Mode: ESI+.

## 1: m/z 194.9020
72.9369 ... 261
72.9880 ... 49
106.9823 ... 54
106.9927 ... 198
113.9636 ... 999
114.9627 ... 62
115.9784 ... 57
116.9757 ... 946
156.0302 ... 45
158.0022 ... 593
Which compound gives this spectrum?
Reads as inorganic or metal-containing ion. (p = 0.80). tR 3.8 min.

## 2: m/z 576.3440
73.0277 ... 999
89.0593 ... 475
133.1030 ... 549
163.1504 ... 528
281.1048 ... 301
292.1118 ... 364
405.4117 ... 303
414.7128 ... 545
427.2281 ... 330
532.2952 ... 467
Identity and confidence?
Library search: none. Formula: undetermined. tR 3.8 min.

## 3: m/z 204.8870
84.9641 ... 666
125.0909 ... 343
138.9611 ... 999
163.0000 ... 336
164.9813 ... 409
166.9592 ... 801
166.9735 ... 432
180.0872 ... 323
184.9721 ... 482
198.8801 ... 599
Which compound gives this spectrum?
Reads as inorganic or metal-containing ion. (p = 0.65). tR 4.0 min.

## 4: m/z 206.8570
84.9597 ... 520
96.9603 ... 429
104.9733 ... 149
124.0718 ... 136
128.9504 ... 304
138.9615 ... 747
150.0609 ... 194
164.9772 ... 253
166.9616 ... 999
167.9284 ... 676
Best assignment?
Reads as inorganic or metal-containing ion. (p = 0.65). tR 4.2 min.

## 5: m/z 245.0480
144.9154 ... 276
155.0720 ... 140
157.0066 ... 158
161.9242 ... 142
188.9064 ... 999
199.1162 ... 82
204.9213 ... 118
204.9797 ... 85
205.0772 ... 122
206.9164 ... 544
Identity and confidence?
Reads as inorganic or metal-containing ion. (p = 0.65). tR 4.3 min.

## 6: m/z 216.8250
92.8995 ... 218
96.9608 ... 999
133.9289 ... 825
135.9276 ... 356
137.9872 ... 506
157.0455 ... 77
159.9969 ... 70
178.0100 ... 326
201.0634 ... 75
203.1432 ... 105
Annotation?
Reads as inorganic or metal-containing ion. (p = 0.80). tR 4.5 min.

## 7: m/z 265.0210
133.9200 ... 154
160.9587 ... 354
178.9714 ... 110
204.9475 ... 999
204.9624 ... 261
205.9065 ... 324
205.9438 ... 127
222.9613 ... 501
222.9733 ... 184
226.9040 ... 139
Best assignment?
Reads as inorganic or metal-containing ion. (p = 0.65). tR 4.6 min.

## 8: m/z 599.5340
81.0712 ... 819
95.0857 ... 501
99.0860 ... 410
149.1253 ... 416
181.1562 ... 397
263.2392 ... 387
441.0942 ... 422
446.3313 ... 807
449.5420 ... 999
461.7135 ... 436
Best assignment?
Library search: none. Formula: undetermined. tR 4.6 min.

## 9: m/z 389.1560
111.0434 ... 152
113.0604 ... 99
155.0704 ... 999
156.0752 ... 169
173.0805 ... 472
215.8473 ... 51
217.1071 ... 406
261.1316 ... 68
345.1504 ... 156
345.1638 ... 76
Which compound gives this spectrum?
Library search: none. Formula: undetermined. tR 4.6 min.

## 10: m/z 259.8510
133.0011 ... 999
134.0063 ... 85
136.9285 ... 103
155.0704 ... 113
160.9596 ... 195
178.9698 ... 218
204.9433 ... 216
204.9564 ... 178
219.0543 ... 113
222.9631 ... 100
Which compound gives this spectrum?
Reads as inorganic or metal-containing ion. (p = 0.65). tR 4.9 min.

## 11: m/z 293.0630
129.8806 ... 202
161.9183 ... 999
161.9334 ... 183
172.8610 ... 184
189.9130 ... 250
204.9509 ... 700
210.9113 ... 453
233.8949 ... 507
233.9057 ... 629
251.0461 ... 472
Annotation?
Reads as inorganic or metal-containing ion. (p = 0.65). tR 4.9 min.

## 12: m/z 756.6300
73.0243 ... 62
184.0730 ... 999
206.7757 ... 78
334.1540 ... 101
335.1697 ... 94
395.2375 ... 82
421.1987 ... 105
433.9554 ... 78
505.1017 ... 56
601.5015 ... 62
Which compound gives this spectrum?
A weak lead: PC O-36:1, C44H88NO7P, [M+H-H2O]+. (p = 0.57). tR 5.0 min.
Peak formulas, by exact mass: 184.0730: C5H15NO4P+

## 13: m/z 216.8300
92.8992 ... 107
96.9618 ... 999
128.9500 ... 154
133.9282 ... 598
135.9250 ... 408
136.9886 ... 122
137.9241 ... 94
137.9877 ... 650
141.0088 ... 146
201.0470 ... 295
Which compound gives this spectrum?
Reads as inorganic or metal-containing ion. (p = 0.80). tR 5.1 min.

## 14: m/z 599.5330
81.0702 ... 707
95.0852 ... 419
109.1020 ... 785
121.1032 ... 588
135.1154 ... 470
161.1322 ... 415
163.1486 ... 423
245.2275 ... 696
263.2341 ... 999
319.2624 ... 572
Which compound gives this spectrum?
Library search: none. Formula: undetermined. tR 5.1 min.

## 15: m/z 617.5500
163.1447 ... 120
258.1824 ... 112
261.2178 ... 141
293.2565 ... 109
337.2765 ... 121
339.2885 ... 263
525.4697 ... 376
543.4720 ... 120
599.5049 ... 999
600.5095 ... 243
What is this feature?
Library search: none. Formula: undetermined. tR 5.2 min.

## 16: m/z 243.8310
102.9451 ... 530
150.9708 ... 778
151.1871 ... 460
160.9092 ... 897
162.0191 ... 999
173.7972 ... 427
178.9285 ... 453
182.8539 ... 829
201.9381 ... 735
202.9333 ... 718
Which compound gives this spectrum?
Reads as inorganic or metal-containing ion. (p = 0.65). tR 5.2 min.

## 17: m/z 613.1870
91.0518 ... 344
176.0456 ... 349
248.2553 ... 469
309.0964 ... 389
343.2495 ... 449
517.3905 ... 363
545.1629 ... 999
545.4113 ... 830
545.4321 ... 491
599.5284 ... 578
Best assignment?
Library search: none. Formula: undetermined. tR 5.4 min.

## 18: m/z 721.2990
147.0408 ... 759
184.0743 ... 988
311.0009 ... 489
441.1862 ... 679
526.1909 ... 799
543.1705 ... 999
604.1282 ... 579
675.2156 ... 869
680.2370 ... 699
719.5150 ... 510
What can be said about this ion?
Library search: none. Formula: undetermined. tR 5.4 min.

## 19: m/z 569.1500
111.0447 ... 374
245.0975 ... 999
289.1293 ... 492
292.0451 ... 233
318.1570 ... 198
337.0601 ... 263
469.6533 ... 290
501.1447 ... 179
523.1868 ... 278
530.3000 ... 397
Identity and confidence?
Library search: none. Formula: undetermined. tR 5.4 min.

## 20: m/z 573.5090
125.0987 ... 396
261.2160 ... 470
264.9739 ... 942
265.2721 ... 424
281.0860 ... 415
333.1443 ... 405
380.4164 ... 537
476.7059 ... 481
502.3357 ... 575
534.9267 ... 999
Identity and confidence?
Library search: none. Formula: undetermined. tR 5.5 min.

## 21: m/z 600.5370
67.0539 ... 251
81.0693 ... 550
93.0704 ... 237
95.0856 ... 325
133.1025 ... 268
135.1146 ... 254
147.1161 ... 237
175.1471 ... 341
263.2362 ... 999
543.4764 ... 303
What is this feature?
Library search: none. Formula: undetermined. tR 5.5 min.

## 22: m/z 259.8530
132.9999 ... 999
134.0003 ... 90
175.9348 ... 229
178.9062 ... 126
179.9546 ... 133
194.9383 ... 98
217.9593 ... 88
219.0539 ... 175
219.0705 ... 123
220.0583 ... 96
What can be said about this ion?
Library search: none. Formula: undetermined. tR 5.6 min.

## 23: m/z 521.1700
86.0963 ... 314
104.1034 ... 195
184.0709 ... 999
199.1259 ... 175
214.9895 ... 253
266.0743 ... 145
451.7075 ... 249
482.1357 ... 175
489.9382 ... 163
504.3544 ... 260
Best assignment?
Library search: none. Formula: undetermined. tR 5.6 min.

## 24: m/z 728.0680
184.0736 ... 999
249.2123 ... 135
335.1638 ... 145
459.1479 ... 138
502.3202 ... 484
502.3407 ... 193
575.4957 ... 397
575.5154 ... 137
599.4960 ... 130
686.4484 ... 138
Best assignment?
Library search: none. Formula: undetermined. tR 5.7 min.

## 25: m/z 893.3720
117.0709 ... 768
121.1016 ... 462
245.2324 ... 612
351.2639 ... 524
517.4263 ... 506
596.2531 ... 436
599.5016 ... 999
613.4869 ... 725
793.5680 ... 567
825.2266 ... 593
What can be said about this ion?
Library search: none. Formula: undetermined. tR 5.7 min.

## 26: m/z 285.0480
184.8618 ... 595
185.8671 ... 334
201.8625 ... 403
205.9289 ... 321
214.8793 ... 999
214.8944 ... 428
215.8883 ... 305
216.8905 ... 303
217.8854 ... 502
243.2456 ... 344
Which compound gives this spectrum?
Reads as inorganic or metal-containing ion. (p = 0.65). tR 5.7 min.

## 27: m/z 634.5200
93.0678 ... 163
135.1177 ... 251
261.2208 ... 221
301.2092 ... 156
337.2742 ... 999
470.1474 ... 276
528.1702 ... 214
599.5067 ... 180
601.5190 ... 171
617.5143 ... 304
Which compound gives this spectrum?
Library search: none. Formula: undetermined. tR 5.7 min.

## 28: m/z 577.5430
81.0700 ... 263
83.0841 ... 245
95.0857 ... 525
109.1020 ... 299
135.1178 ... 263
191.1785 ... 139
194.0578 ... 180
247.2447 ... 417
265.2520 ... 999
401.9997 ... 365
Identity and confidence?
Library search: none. Formula: undetermined. tR 5.9 min.

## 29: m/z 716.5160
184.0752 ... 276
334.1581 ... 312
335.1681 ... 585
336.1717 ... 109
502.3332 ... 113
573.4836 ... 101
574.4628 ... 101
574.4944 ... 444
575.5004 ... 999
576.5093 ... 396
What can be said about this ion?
Best ion formula, uncertain: C35H74NO13+. This spectrum alone may not be enough to confirm it. tR 5.9 min.

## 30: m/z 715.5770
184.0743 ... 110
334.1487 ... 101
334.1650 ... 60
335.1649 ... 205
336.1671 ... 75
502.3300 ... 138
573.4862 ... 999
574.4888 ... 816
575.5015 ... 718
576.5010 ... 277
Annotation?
Best ion formula, uncertain: C40H80N2O6P+. tR 5.9 min.

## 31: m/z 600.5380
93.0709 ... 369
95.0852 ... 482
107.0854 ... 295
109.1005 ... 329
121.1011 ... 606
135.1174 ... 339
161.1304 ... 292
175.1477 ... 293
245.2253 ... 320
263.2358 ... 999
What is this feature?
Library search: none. Formula: undetermined. tR 6.0 min.

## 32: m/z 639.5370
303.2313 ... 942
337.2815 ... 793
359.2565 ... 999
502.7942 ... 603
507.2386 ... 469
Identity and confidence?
Best ion formula, uncertain: C42H71O4+. tR 6.1 min.

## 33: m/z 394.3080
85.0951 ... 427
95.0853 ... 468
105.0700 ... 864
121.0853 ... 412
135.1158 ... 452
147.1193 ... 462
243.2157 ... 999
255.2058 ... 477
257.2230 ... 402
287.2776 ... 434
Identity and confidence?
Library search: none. Formula: undetermined. tR 6.1 min.

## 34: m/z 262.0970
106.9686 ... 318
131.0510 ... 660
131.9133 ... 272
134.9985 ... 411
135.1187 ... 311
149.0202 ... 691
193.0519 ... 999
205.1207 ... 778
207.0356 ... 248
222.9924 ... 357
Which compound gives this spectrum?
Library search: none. Formula: undetermined. tR 6.1 min.

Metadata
Instrument: Xevo TQ MS
Study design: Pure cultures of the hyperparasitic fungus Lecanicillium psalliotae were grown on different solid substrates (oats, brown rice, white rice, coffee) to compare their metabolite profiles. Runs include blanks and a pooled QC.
Run type: blank
Project: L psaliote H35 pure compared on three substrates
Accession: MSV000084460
